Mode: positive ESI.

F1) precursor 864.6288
85.102 14 C6H13+
87.045 20 C4H7O2+
89.060 100 C4H9O2+
97.102 4 C7H13+
100.076 7
117.091 15 C6H13O2+
131.070 4 C6H11O3+
133.086 48 C6H13O3+
177.113 16 C8H17O4+
257.247 7 C16H33O2+
Result: C42H90NO16+; most likely C42H86O16 as [M+NH4]+. No structure assigned. Class: Organooxygen compounds. Eluted at 414 s.
Candidates for C42H86O16 [M+NH4]+, with the chance of each: CCCCCCCCCCCCOCCOCCOCCOCCOCCOCCOCCOCCOCCOCCOCCOCCOCCOCCOCCO (0.30) | other (0.70)

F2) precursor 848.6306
85.065 18 C5H9O+
99.081 56 C6H11O+
115.076 41 C6H11O2+
117.091 100 C6H13O2+
127.112 15 C8H15O+
155.106 13 C9H15O2+
157.122 25 C9H17O2+
175.133 42 C9H19O3+
215.164 18 C12H23O3+
233.175 16 C12H25O4+
Result: Tentatively CC(O)COC(C)COC(C)COC(C)COC(C)COC(C)COC(C)COC(C)COC(C)COC(C)COC(C)COC(C)COC(C)COC(C)CO (C42H86O15, [M+NH4]+). Eluted at 404 s.
Candidates for C42H86O15 [M+NH4]+, with the chance of each: CC(O)COC(C)COC(C)COC(C)COC(C)COC(C)COC(C)COC(C)COC(C)COC(C)COC(C)COC(C)COC(C)COC(C)CO (0.54) | OCCCOCCCOCCCOCCCOCCCOCCCOCCCOCCCOCCCOCCCOCCCOCCCOCCCOCCCO (0.08) | other (0.38)

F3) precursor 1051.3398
89.060 37 C4H9O2+
115.076 4 C6H11O2+
133.086 17 C6H13O3+
149.023 100 C8H5O3+
193.050 87 C10H9O4+
237.076 27 C12H13O5+
263.092 4
281.102 35 C14H17O6+
473.143 20 C24H25O10+
709.204 4
Result: Best ion formula, uncertain: C52H59O23+. Eluted at 382 s.
Candidates for C52H58O23 [M+H]+, with the chance of each: Cochphthester G, O=C(OCCOCCO)c1ccccc1C(=O)OCCOCCOC(=O)c1ccccc1C(=O)OCCOCCOC(=O)c1ccccc1C(=O)OCCOCCOC(=O)c1ccccc1C(=O)OCCOCCO (0.16) | O=C(OCCO)c1ccccc1C(=O)OCCOCCOC(=O)c1ccccc1C(=O)OCCOCCOC(=O)c1ccccc1C(=O)OCCOCCOC(=O)c1ccccc1C(=O)OCCOCCOCCO (in silico) (0.06) | O=C(O)c1ccccc1C(=O)OCCOCCOCCOCCOC(=O)c1ccccc1C(=O)OCCOCCOC(=O)c1ccccc1C(=O)OCCOCCOCCOCCOC(=O)c1ccccc1C(=O)O (in silico) (0.03) | other (0.75)

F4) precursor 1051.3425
89.060 35 C4H9O2+
133.086 13 C6H13O3+
149.023 100 C8H5O3+
175.040 2
177.112 3
193.049 82 C10H9O4+
237.075 32 C12H13O5+
263.092 3
281.102 38 C14H17O6+
473.145 18 C24H25O10+
Result: Best ion formula, uncertain: C52H59O23+. Eluted at 381 s.
Candidates for C52H58O23 [M+H]+, with the chance of each: Cochphthester G, O=C(OCCOCCO)c1ccccc1C(=O)OCCOCCOC(=O)c1ccccc1C(=O)OCCOCCOC(=O)c1ccccc1C(=O)OCCOCCOC(=O)c1ccccc1C(=O)OCCOCCO (0.16) | O=C(OCCO)c1ccccc1C(=O)OCCOCCOC(=O)c1ccccc1C(=O)OCCOCCOC(=O)c1ccccc1C(=O)OCCOCCOC(=O)c1ccccc1C(=O)OCCOCCOCCO (in silico) (0.06) | O=C(O)c1ccccc1C(=O)OCCOCCOCCOCCOC(=O)c1ccccc1C(=O)OCCOCCOC(=O)c1ccccc1C(=O)OCCOCCOCCOCCOC(=O)c1ccccc1C(=O)O (in silico) (0.03) | other (0.75)

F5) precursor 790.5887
85.065 22 C5H9O+
99.081 62 C6H11O+
115.076 43 C6H11O2+
117.091 100 C6H13O2+
127.112 17 C8H15O+
155.107 13 C9H15O2+
157.122 30 C9H17O2+
175.133 41 C9H19O3+
215.164 20 C12H23O3+
233.175 15 C12H25O4+
Result: C39H84NO14+; most likely C39H80O14 as [M+NH4]+. No structure assigned. Eluted at 398 s.
Candidates for C39H80O14 [M+NH4]+, with the chance of each: CC(O)COC(C)COC(C)COC(C)COC(C)COC(C)COC(C)COC(C)COC(C)COC(C)COC(C)COC(C)COC(C)CO (0.28) | other (0.72)

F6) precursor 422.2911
83.086 3
87.045 34 C4H7O2+
107.086 3
121.065 14 C8H9O+
130.086 20 C6H12NO2+
135.080 57 C9H11O+
149.096 13 C10H13O+
190.107 89 C8H16NO4+
233.190 100 C16H25O+ (loss of C8H15NO4)
422.290 18 C24H40NO5+ (precursor)
Result: Best ion formula, uncertain: C24H40NO5+. Eluted at 414 s.

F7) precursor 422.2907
87.045 47 C4H7O2+
121.065 10 C8H9O+
130.086 29 C6H12NO2+
135.080 9 C9H11O+
148.097 4 C6H14NO3+
149.096 14 C10H13O+
163.111 6 C11H15O+
190.107 100 C8H16NO4+
233.190 17 C16H25O+ (loss of C8H15NO4)
422.289 8 C24H40NO5+ (precursor)
Result: Best ion formula, uncertain: C24H40NO5+. Eluted at 365 s.

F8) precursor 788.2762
89.060 31 C4H9O2+
133.086 9 C6H13O3+
149.023 100 C8H5O3+
193.050 82 C10H9O4+
237.076 42 C12H13O5+
281.102 82 C14H17O6+
429.119 11 C22H21O9+
473.144 26 C24H25O10+
517.168 9 C26H29O11+
665.182 7
Result: C38H46NO17+; most likely C38H42O17 as [M+NH4]+. No structure assigned. Eluted at 366 s.

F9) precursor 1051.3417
89.060 33 C4H9O2+
133.086 11 C6H13O3+
149.023 100 C8H5O3+
193.050 85 C10H9O4+
237.076 29 C12H13O5+
281.102 30 C14H17O6+
325.127 3
473.144 17 C24H25O10+
517.168 4
709.212 3
Result: Best ion formula, uncertain: C52H59O23+. Eluted at 378 s.
Candidates for C52H58O23 [M+H]+, with the chance of each: Cochphthester G, O=C(OCCOCCO)c1ccccc1C(=O)OCCOCCOC(=O)c1ccccc1C(=O)OCCOCCOC(=O)c1ccccc1C(=O)OCCOCCOC(=O)c1ccccc1C(=O)OCCOCCO (0.16) | O=C(OCCO)c1ccccc1C(=O)OCCOCCOC(=O)c1ccccc1C(=O)OCCOCCOC(=O)c1ccccc1C(=O)OCCOCCOC(=O)c1ccccc1C(=O)OCCOCCOCCO (in silico) (0.06) | O=C(O)c1ccccc1C(=O)OCCOCCOCCOCCOC(=O)c1ccccc1C(=O)OCCOCCOC(=O)c1ccccc1C(=O)OCCOCCOCCOCCOC(=O)c1ccccc1C(=O)O (in silico) (0.03) | other (0.75)

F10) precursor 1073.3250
129.052 12 C4H10NaO3+
193.049 8 C10H9O4+
277.068 12 C12H14NaO6+
347.110 10 C16H20NaO7+
365.121 48 C16H22NaO8+
487.088 5
583.172 10
601.186 12
705.089 5
1073.327 100 C52H58NaO23+ (precursor)
Result: [M+Na]+ of C52H58O23, probably Cochphthester G, O=C(OCCOCCO)c1ccccc1C(=O)OCCOCCOC(=O)c1ccccc1C(=O)OCCOCCOC(=O)c1ccccc1C(=O)OCCOCCOC(=O)c1ccccc1C(=O)OCCOCCO. Eluted at 384 s.
Candidates for C52H58O23 [M+Na]+, with the chance of each: Cochphthester G, O=C(OCCOCCO)c1ccccc1C(=O)OCCOCCOC(=O)c1ccccc1C(=O)OCCOCCOC(=O)c1ccccc1C(=O)OCCOCCOC(=O)c1ccccc1C(=O)OCCOCCO (0.73) | other (0.27)

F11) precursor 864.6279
75.045 48 C3H7O2+
97.065 23 C6H9O+
99.081 36 C6H11O+
113.060 35 C6H9O2+
115.076 100 C6H11O2+
117.091 70 C6H13O2+
133.086 91 C6H13O3+
173.117 70 C9H17O3+
175.133 26 C9H19O3+
191.128 43 C9H19O4+
Result: C42H90NO16+; most likely C42H86O16 as [M+NH4]+. No structure assigned. Eluted at 377 s.

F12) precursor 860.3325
89.060 38 C4H9O2+
133.086 9 C6H13O3+
149.023 100 C8H5O3+
193.049 47 C10H9O4+
237.076 18 C12H13O5+
281.102 33 C14H17O6+
325.128 4
473.144 35 C24H25O10+
517.171 4
709.214 7
Result: Best ion formula, uncertain: C42H54NO18+. Eluted at 366 s.

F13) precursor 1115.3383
129.052 14 C4H10NaO3+
277.068 12 C12H14NaO6+
347.109 19
365.120 39
407.131 18
583.170 8
601.188 12
625.193 8
643.197 9
1115.334 100 C54H60NaO24+ (precursor)
Result: C54H60NaO24+; most likely C54H60O24 as [M+Na]+. No structure assigned. Eluted at 388 s.
Candidates for C54H60O24 [M+Na]+, with the chance of each: CC(=O)OCCOCCOC(=O)c1ccccc1C(=O)OCCOCCOC(=O)c1ccccc1C(=O)OCCOCCOC(=O)c1ccccc1C(=O)OCCOCCOC(=O)c1ccccc1C(=O)OCCOCCO (in silico) (0.16) | other (0.84)

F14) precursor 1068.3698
89.060 37 C4H9O2+
133.086 10 C6H13O3+
149.023 100 C8H5O3+
193.050 70 C10H9O4+
237.076 28 C12H13O5+
263.092 3
281.102 32 C14H17O6+
473.144 21 C24H25O10+
517.168 5
709.212 6 C36H37O15+
Result: C52H62NO23+; most likely C52H58O23 as [M+NH4]+. No structure assigned. Eluted at 384 s.
Candidates for C52H58O23 [M+NH4]+, with the chance of each: Cochphthester G, O=C(OCCOCCO)c1ccccc1C(=O)OCCOCCOC(=O)c1ccccc1C(=O)OCCOCCOC(=O)c1ccccc1C(=O)OCCOCCOC(=O)c1ccccc1C(=O)OCCOCCO (0.14) | O=C(OCCO)c1ccccc1C(=O)OCCOCCOC(=O)c1ccccc1C(=O)OCCOCCOC(=O)c1ccccc1C(=O)OCCOCCOC(=O)c1ccccc1C(=O)OCCOCCOCCO (in silico) (0.04) | other (0.82)

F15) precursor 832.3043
89.060 39 C4H9O2+
133.086 10 C6H13O3+
149.023 100 C8H5O3+
161.096 15 C11H13O+
193.049 60 C10H9O4+
237.075 23 C12H13O5+
281.101 37 C14H17O6+
406.293 12
407.299 14
473.144 36 C24H25O10+
Result: C40H50NO18+; most likely C40H46O18 as [M+NH4]+. No structure assigned. Eluted at 369 s.
Candidates for C40H46O18 [M+NH4]+, with the chance of each: O=C(OCCOCCO)c1ccc(C(=O)OCCOCCOC(=O)c2ccc(C(=O)OCCOCCOC(=O)c3ccc(C(=O)OCCOCCO)cc3)cc2)cc1 (0.10) | O=C(OCCOCCO)c1ccccc1C(=O)OCCOCCOC(=O)c1ccccc1C(=O)OCCOCCOC(=O)c1ccccc1C(=O)OCCOCCO (in silico) (0.06) | O=C(OCCOCCOCCO)c1ccccc1C(=O)OCCOC(=O)c1ccccc1C(=O)OCCOC(=O)c1ccccc1C(=O)OCCOCCOCCO (in silico) (0.03) | other (0.81)

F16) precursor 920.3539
89.060 53 C4H9O2+
133.086 22 C6H13O3+
149.023 100 C8H5O3+
177.112 5 C8H17O4+
193.049 55 C10H9O4+
237.075 23 C12H13O5+
281.102 34 C14H17O6+
325.127 6 C16H21O7+
473.144 18 C24H25O10+
561.195 5 C28H33O12+
Result: C44H58NO20+; most likely C44H54O20 as [M+NH4]+. No structure assigned. Eluted at 365 s.

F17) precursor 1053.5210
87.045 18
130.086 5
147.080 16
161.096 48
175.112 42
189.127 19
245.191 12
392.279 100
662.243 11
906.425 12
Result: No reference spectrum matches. No formula scored well. By mass alone: 87.045 C4H7O2+. Eluted at 375 s.

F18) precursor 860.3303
89.060 34 C4H9O2+
133.086 9 C6H13O3+
149.023 100 C8H5O3+
177.112 3
193.050 43 C10H9O4+
237.075 17 C12H13O5+
281.102 32 C14H17O6+
473.144 31 C24H25O10+
517.170 3
709.209 5
Result: Best ion formula, uncertain: C42H54NO18+. Eluted at 368 s.

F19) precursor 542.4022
81.070 55 C6H9+
95.086 88 C7H11+
99.081 82 C6H11O+
101.060 97 C5H9O2+
109.101 100 C8H13+
121.101 36 C9H13+
123.117 78 C9H15+
165.164 36 C12H21+
259.242 35 C19H31+
295.263 37 C19H35O2+
Result: Best ion formula, uncertain: C30H56NO7+. The call may need more than this one scan. Eluted at 374 s.

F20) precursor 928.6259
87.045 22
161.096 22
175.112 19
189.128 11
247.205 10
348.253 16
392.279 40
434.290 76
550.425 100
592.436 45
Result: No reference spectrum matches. No formula scored well. By mass alone: 87.045 C4H7O2+. Eluted at 396 s.

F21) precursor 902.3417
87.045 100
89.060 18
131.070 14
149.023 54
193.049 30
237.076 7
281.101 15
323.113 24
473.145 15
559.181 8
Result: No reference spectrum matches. No formula scored well. By mass alone: 89.060 C4H9O2+, 87.045 C4H7O2+. Commonly read as 89.060 (polyethylene glycol unit), though other structures fit. Eluted at 382 s.

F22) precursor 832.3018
89.060 37 C4H9O2+
133.086 9 C6H13O3+
149.023 100 C8H5O3+
193.049 56 C10H9O4+
237.075 23 C12H13O5+
281.102 30 C14H17O6+
325.128 3
473.144 33 C24H25O10+
517.170 3
709.212 5
Result: C40H50NO18+; most likely C40H46O18 as [M+NH4]+. No structure assigned. Eluted at 365 s.
Candidates for C40H46O18 [M+NH4]+, with the chance of each: O=C(OCCOCCO)c1ccc(C(=O)OCCOCCOC(=O)c2ccc(C(=O)OCCOCCOC(=O)c3ccc(C(=O)OCCOCCO)cc3)cc2)cc1 (0.10) | O=C(OCCOCCO)c1ccccc1C(=O)OCCOCCOC(=O)c1ccccc1C(=O)OCCOCCOC(=O)c1ccccc1C(=O)OCCOCCO (in silico) (0.06) | O=C(OCCOCCOCCO)c1ccccc1C(=O)OCCOC(=O)c1ccccc1C(=O)OCCOC(=O)c1ccccc1C(=O)OCCOCCOCCO (in silico) (0.03) | other (0.81)

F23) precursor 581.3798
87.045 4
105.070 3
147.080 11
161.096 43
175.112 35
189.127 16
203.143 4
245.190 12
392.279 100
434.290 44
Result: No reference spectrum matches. Tentative formulas, best first: C31H53N2O8+, score 0.13. Eluted at 371 s.

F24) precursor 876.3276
89.060 46 C4H9O2+
133.086 20 C6H13O3+
149.023 100 C8H5O3+
177.112 4 C8H17O4+
193.050 70 C10H9O4+
237.075 25 C12H13O5+
281.102 42 C14H17O6+
325.129 6 C16H21O7+
473.144 21 C24H25O10+
517.172 10 C26H29O11+
Result: C42H54NO19+; most likely C42H50O19 as [M+NH4]+. No structure assigned. Eluted at 363 s.
Candidates for C42H50O19 [M+NH4]+, with the chance of each: O=C(OCCOCCO)c1ccccc1C(=O)OCCOCCOC(=O)c1ccccc1C(=O)OCCOCCOC(=O)c1ccccc1C(=O)OCCOCCOCCO (in silico) (0.15) | other (0.85)

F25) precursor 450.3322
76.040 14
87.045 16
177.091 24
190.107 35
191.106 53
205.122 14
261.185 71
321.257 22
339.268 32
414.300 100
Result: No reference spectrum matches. No formula scored well. By mass alone: 87.045 C4H7O2+, 76.040 C2H6NO2+. Eluted at 369 s.

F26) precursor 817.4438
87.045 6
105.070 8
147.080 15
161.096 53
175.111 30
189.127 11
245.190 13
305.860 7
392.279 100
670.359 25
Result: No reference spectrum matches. No formula scored well. By mass alone: 105.070 C8H9+, 87.045 C4H7O2+. Eluted at 374 s.

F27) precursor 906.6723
81.070 10 C6H9+
85.065 12 C5H9O+
97.065 10 C6H9O+
99.081 43 C6H11O+
115.076 38 C6H11O2+
117.091 100 C6H13O2+
157.122 19 C9H17O2+
175.133 44 C9H19O3+
215.164 11 C12H23O3+
233.174 14 C12H25O4+
Result: C45H96NO16+; most likely C45H92O16 as [M+NH4]+. No structure assigned. Eluted at 405 s.
Candidates for C45H92O16 [M+NH4]+, with the chance of each: CC(O)COC(C)COC(C)COC(C)COC(C)COC(C)COC(C)COC(C)COC(C)COC(C)COC(C)COC(C)COC(C)COC(C)COC(C)CO (0.47) | OCCCOCCCOCCCOCCCOCCCOCCCOCCCOCCCOCCCOCCCOCCCOCCCOCCCOCCCOCCCO (in silico) (0.03) | other (0.50)

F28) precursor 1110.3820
87.045 100 C4H7O2+
89.060 18 C4H9O2+
131.070 11 C6H11O3+
149.023 47 C8H5O3+
193.050 43 C10H9O4+
237.075 11 C12H13O5+
281.102 15 C14H17O6+
323.112 28 C16H19O7+
473.144 8 C24H25O10+
559.180 12
Result: Best ion formula, uncertain: C54H64NO24+. Eluted at 389 s.
Candidates for C54H60O24 [M+NH4]+, with the chance of each: CC(=O)OCCOCCOC(=O)c1ccccc1C(=O)OCCOCCOC(=O)c1ccccc1C(=O)OCCOCCOC(=O)c1ccccc1C(=O)OCCOCCOC(=O)c1ccccc1C(=O)OCCOCCO (in silico) (0.16) | other (0.84)

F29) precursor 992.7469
85.065 24 C5H9O+
87.045 18 C4H7O2+
97.065 18 C6H9O+
99.081 77 C6H11O+
115.076 43 C6H11O2+
117.091 100 C6H13O2+
127.112 18 C8H15O+
157.122 36 C9H17O2+
175.133 41 C9H19O3+
215.164 20 C12H23O3+
Result: Best ion formula, uncertain: C50H106NO17+. Eluted at 413 s.

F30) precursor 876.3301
89.060 53 C4H9O2+
133.086 23 C6H13O3+
149.023 100 C8H5O3+
193.050 68 C10H9O4+
237.076 26 C12H13O5+
263.091 4 C14H15O5+
281.102 41 C14H17O6+
325.128 7 C16H21O7+
473.144 23 C24H25O10+
517.169 10 C26H29O11+
Result: C42H54NO19+; most likely C42H50O19 as [M+NH4]+. No structure assigned. Eluted at 362 s.
Candidates for C42H50O19 [M+NH4]+, with the chance of each: O=C(OCCOCCO)c1ccccc1C(=O)OCCOCCOC(=O)c1ccccc1C(=O)OCCOCCOC(=O)c1ccccc1C(=O)OCCOCCOCCO (in silico) (0.15) | other (0.85)

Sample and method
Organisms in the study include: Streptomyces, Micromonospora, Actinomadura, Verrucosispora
MS platform: Q Exactive
Strain: PTE-014
Time: 7 days
Material: bacterial culture crude extract
Method: Q Exactive, C18, positive mode
Extract: ethyl acetate
Medium: medium A1
Dataset: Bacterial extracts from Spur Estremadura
